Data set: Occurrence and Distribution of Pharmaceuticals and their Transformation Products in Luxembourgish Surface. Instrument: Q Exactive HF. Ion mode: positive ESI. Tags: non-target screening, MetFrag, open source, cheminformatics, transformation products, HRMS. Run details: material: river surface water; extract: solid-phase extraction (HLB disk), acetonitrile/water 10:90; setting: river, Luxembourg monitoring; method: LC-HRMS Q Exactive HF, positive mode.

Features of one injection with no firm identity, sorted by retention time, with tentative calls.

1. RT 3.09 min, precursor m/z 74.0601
74.060:100[C3H8NO+ precursor] 57.070:3 57.034:4[C3H5O+] 56.050:18[C3H6N+]
Call: Likely formula C3H7NO ([M+H]+, ion C3H8NO+). Confidence 0.92.
Ranked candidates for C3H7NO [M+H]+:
- 0.28 Aminoacetone, CC(=O)CN
- 0.72 none of these

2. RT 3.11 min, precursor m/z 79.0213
79.021:100[C2H7OS+ precursor] 63.998:65 62.990:2 62.019:6 61.011:22[C2H5S+]
Call: [M+H]+ of C2H6OS: Dimethyl sulfoxide, C[S+](C)[O-]. Confidence 0.90.
Ranked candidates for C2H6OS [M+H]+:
- 0.90 Dimethyl sulfoxide, C[S+](C)[O-]
- 0.10 none of these

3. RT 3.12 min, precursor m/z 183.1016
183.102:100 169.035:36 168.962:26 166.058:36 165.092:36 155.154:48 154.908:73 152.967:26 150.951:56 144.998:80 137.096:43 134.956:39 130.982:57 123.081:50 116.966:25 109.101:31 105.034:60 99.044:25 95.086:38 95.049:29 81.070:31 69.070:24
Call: Likely formula C10H14O3 ([M+H]+, ion C10H15O3+).

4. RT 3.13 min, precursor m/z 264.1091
264.110:100[C11H14N5O3+ precursor] 236.115:15[C10H14N5O2+] 166.073:79[C6H8N5O+] 99.044:5[C5H7O2+] 58.065:2
Call: Likely formula C11H13N5O3 ([M+H]+, ion C11H14N5O3+). Confidence 0.87.

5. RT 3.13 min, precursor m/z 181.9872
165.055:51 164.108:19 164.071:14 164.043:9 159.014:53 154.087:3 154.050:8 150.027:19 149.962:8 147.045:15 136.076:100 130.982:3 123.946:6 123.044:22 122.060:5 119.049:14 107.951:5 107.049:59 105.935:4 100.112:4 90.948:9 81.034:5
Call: Likely inorganic or metal-containing ion. This scan alone may not settle the call. Confidence 0.78.

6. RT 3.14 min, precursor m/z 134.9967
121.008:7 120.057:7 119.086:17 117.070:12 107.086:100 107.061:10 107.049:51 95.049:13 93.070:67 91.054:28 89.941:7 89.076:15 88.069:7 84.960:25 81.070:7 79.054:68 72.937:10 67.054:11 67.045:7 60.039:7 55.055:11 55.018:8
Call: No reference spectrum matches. No confident formula. By mass alone: 55.018 C3H3O+.

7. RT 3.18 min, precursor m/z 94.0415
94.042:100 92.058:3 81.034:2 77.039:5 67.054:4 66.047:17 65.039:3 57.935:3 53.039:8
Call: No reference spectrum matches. No confident formula. Mass differences fit CO to 66.047. By mass alone: 81.034 C5H5O+, 77.039 C6H5+, 65.039 C5H5+, 53.039 C4H5+.

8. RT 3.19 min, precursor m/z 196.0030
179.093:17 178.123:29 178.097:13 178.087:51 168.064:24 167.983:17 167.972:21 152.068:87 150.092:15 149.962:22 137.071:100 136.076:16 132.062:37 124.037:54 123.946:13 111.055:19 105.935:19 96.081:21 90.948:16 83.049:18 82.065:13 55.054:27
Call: Probably not a sample metabolite as such: iron adduct ion, FeC4H12O5+. This scan alone may not settle the call. Confidence 0.95.

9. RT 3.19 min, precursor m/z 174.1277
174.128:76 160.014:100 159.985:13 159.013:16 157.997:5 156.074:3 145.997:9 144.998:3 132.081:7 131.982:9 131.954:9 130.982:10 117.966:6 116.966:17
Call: Tentative composition C12H16N+. Another ion of the same compound would help confirm this. Much of the strong signal is not assigned to this ion.

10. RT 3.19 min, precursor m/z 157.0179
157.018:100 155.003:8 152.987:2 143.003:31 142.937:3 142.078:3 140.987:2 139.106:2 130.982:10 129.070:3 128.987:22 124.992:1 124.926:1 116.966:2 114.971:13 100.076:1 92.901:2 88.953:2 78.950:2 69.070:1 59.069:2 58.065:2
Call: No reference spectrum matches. No confident formula. Mass differences fit C2H4 to 128.987, C3H6 to 114.971.

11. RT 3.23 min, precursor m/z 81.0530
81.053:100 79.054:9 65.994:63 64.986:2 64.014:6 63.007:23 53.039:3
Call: Tentative composition C5H6N+. The selected precursor is its M+1 isotope peak.

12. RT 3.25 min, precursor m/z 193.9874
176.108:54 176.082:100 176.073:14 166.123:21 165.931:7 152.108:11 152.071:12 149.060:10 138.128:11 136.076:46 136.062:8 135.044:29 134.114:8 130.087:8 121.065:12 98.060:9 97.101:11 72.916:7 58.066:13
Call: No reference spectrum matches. No confident formula.

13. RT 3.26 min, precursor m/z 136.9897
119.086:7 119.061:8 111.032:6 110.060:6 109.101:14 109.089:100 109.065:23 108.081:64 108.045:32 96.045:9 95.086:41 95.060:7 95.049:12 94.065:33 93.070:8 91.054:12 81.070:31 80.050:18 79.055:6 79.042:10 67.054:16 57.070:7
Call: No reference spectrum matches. No confident formula.

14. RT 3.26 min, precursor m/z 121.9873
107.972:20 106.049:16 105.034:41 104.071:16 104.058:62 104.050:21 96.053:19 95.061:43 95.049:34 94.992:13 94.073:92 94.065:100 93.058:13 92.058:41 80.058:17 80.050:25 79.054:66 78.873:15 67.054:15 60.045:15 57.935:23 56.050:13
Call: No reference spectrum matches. No confident formula.

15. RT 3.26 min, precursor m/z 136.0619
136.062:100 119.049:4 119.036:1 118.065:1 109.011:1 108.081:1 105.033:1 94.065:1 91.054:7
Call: The ion is C5H6N5+.

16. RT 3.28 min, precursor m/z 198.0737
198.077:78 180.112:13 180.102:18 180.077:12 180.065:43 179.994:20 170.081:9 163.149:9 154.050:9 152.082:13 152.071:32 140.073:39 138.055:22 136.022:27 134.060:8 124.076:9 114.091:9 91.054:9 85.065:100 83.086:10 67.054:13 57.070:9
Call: Tentative composition C7H13NNaO4+.

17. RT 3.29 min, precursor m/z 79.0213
79.021:100[C2H7OS+ precursor] 63.998:65 62.990:2 62.019:6 61.011:22[C2H5S+]
Call: [M+H]+ of C2H6OS: Dimethyl sulfoxide, C[S+](C)[O-]. Confidence 0.90.
Ranked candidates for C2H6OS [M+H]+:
- 0.90 Dimethyl sulfoxide, C[S+](C)[O-]
- 0.10 none of these

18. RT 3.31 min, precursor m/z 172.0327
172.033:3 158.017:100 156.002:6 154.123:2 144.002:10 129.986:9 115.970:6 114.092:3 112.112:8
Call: Likely metal adduct ion. Confidence 0.56.

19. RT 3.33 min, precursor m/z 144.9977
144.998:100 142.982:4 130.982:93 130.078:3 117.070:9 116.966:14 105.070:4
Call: Likely inorganic or metal-containing ion. Confidence 0.80.

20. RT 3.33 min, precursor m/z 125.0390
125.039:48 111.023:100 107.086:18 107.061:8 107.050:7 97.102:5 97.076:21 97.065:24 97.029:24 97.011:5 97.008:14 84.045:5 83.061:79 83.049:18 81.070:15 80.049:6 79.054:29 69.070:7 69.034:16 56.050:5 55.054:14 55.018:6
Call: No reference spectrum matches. No confident formula. Mass differences fit C2H4 to 97.008.

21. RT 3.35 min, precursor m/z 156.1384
156.139:100[C9H18NO+ precursor] 139.076:3 138.128:4[C9H16N+] 138.092:2 138.055:6 128.107:4[C7H14NO+] 124.076:2 123.975:2 110.097:2 110.072:5 110.060:5 97.065:2 96.045:9 95.086:2[C7H11+] 94.065:2 83.049:5[C5H7O+] 72.045:2 70.065:2 69.070:2[C5H9+] 67.054:2 58.065:50[C3H8N+] 55.055:2[C4H7+]
Call: Likely formula C9H17NO ([M+H]+, ion C9H18NO+). Confidence 0.74.
Ranked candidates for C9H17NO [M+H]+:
- 0.33 Triacetonamine, CC1(C)CC(=O)CC(C)(C)N1
- 0.67 none of these

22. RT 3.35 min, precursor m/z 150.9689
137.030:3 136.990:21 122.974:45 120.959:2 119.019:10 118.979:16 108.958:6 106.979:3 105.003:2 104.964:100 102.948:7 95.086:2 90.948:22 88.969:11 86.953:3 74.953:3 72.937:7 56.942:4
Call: Likely inorganic or metal-containing ion. Confidence 0.80.
